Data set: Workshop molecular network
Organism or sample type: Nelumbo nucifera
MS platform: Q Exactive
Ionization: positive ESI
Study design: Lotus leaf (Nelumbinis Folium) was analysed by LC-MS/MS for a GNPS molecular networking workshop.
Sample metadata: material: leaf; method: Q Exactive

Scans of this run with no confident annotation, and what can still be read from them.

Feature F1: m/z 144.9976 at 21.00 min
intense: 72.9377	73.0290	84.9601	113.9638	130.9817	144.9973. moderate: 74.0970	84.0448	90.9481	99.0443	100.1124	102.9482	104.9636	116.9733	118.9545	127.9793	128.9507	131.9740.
Likely inorganic or metal-containing ion. Confidence 0.80.

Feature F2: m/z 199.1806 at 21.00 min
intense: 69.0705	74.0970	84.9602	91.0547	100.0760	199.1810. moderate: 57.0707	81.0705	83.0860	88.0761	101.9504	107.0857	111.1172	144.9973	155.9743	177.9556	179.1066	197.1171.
Ion formula probably C11H23N2O+. This spectrum alone may not be enough to confirm it. Confidence 0.81.
Assigned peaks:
57.0707 C4H9+
69.0705 C5H9+
74.0970 C4H12N+
81.0705 C6H9+
83.0860 C6H11+
88.0761 C4H10NO+
91.0547 C7H7+
100.0760 C5H10NO+ loss of C6H13N
107.0857 C8H11+ loss of C3H12N2O
111.1172 C8H15+ loss of C3H8N2O
199.1810 precursor
Possible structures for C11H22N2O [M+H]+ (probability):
0.23 3-cyclohexyl-1,1-diethylurea, CCN(CC)C(=O)NC1CCCCC1
0.77 none of these

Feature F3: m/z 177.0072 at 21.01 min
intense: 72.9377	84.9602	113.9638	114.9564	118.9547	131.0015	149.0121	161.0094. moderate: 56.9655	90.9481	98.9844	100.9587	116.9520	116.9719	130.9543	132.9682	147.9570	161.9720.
Likely inorganic or metal-containing ion. Confidence 0.65.

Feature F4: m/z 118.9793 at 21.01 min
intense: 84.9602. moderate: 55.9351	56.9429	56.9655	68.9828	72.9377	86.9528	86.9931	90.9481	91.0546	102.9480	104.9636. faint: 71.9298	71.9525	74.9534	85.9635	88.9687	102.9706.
Likely inorganic or metal-containing ion. Confidence 0.80.

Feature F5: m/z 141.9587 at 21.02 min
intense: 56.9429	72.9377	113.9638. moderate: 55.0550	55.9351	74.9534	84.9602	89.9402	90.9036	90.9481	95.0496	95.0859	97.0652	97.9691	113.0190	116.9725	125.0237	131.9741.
Likely inorganic or metal-containing ion. Confidence 0.80.

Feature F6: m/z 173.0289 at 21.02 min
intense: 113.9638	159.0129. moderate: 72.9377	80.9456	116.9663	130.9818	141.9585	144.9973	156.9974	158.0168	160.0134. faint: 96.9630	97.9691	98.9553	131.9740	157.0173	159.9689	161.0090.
Likely inorganic or metal-containing ion. Confidence 0.80.

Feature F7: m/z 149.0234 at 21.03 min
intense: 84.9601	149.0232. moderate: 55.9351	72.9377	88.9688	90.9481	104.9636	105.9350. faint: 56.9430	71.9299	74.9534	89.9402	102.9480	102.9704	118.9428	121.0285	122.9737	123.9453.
Ion formula C8H5O3+; adduct and structure open. Possibly formed in the source. Some main peaks are unassigned, so the spectrum may be mixed.

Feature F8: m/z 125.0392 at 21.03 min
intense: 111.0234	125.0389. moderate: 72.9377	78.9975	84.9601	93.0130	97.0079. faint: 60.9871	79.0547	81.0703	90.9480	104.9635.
Precursor loses C2H4 to 97.0079, CH4O to 93.0130, C2H6O to 78.9975.
